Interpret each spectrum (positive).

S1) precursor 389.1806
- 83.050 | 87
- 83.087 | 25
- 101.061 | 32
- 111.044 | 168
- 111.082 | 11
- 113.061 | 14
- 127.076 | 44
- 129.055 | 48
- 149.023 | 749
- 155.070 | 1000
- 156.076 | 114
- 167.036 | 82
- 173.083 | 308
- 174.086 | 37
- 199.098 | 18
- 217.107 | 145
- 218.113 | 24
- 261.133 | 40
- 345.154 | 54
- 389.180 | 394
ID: [M+H]+ of C18H28O9; best candidate, uncertain: 1,4,7,14,17-pentaoxacyclotricosane-8,13,18,23-tetrone, O=C1CCCCC(=O)OCCOC(=O)CCCCC(=O)OCCOCCO1. Estimated probability 0.65. Observed at 1.6 min.
Peaks: 83.050 C5H7O+; 111.044 C6H7O2+; 127.076 C7H11O2+; 129.055 C6H9O3+; 149.023 C8H5O3+; 217.107 C10H17O5+; 261.133 C12H21O6+; 345.154 C16H25O8+ (loss of C2H4O); 389.180 precursor
Chance of each structure for C18H28O9 [M+H]+: 1,4,7,14,17-pentaoxacyclotricosane-8,13,18,23-tetrone, O=C1CCCCC(=O)OCCOC(=O)CCCCC(=O)OCCOCCO1 65%; none of these 35%

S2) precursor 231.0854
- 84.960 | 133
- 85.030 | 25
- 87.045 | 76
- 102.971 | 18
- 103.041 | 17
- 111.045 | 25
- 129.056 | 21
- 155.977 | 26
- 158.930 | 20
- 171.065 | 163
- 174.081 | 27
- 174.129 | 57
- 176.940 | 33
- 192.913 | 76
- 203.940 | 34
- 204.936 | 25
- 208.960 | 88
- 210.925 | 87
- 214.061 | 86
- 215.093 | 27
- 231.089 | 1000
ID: Mass differences fit C2H4O2 to 171.065. Small ions: 87.045 C4H7O2+, 85.030 C4H5O2+. No formula scored well. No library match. Observed at 1.5 min.

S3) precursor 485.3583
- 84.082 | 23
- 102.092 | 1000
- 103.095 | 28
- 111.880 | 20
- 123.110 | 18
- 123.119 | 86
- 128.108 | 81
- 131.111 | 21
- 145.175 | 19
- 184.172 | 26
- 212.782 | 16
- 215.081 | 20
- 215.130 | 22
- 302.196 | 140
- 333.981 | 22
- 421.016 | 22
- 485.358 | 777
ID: [M+H]+ of C26H48N2O6, probably CC1(C)CC(OC(=O)CCC(=O)OC2CC(C)(C)N(CCO)C(C)(C)C2)CC(C)(C)N1CCO. Likely class: Piperidines. Estimated probability 0.72. Observed at 1.6 min.
Peaks: 102.092 C5H12NO+; 123.119 C9H15+; 128.108 C7H14NO+; 302.196 C15H28NO5+; 485.358 precursor
Chance of each structure for C26H48N2O6 [M+H]+: CC1(C)CC(OC(=O)CCC(=O)OC2CC(C)(C)N(CCO)C(C)(C)C2)CC(C)(C)N1CCO 72%; CCON1C(C)(C)CC(OC(=O)CCC(=O)OC2CC(C)(C)N(OCC)C(C)(C)C2)CC1(C)C 4%; none of these 24%

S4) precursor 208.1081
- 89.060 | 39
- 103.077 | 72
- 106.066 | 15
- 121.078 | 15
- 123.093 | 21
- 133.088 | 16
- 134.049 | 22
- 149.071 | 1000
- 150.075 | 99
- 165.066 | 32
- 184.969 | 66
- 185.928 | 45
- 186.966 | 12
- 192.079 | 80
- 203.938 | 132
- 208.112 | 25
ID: Ion C10H14N3O2+, likely [M+H]+ of C10H13N3O2; structure open. Estimated probability 0.73. Observed at 1.6 min.
Peaks: 103.077 C5H11O2+; 149.071 C8H9N2O+ (loss of C2H5NO)

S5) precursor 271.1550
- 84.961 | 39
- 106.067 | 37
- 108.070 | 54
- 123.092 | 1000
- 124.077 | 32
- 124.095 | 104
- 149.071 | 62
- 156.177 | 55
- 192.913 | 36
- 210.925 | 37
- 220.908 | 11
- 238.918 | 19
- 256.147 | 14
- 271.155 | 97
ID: Best ion formula, uncertain: C15H19N4O+. Estimated probability 0.54. Observed at 1.5 min.
Peaks: 123.092 C7H11N2+; 149.071 C8H9N2O+; 271.155 precursor
Chance of each structure for C15H18N4O [M+H]+: 1,3-bis(5-amino-2-methylphenyl)urea, Cc1ccc(N)cc1NC(=O)Nc1cc(N)ccc1C 23%; 1,3-bis(3-amino-4-methylphenyl)urea, Cc1ccc(NC(=O)Nc2ccc(C)c(N)c2)cc1N 7%; none of these 70%

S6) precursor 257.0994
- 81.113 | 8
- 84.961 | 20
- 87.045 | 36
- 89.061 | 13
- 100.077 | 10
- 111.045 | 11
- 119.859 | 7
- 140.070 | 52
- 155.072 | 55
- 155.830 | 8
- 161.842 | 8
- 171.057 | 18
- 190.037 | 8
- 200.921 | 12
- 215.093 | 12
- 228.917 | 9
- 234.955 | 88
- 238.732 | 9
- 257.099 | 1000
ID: The ion is C10H18NaO6+. Another ion of the same compound would help confirm this. Observed at 1.7 min.

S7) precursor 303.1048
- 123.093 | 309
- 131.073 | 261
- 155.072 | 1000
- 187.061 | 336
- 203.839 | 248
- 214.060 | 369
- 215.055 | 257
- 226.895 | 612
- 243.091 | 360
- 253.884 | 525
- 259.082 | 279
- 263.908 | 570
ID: Likely metal adduct ion. Estimated probability 0.63. Observed at 1.7 min.

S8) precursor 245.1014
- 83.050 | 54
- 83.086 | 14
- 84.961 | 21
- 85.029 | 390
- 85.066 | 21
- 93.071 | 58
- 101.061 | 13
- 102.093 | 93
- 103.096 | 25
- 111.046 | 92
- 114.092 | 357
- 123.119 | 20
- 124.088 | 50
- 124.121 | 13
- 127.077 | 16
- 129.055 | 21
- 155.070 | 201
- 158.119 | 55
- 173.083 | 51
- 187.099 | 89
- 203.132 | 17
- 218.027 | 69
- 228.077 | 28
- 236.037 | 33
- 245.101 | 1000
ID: Best ion formula, uncertain: C10H14N4NaO2+. This scan alone may not settle the call. Estimated probability 0.80. Observed at 1.6 min.
Peaks: 83.050 C5H7O+; 85.029 C4H5O2+; 85.066 C5H9O+; 93.071 C7H9+; 102.093 C5H12NO+; 111.046 C6H7O2+; 114.092 C6H12NO+; 124.088 C6H10N3+; 127.077 C7H11O2+; 173.083 C9H9N4+ (loss of CH5NaO2); 187.099 C10H11N4+ (loss of H3NaO2); 228.077 C10H11N3NaO2+ (loss of NH3); 245.101 precursor

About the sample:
Species: Homo sapiens
Mass spectrometer: Q Exactive
Study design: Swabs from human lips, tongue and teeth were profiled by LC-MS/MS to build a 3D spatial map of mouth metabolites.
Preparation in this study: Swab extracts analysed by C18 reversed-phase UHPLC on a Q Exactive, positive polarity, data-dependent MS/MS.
Material: mouth swab
Method: C18 RP-UHPLC, Q Exactive, positive mode
Dataset: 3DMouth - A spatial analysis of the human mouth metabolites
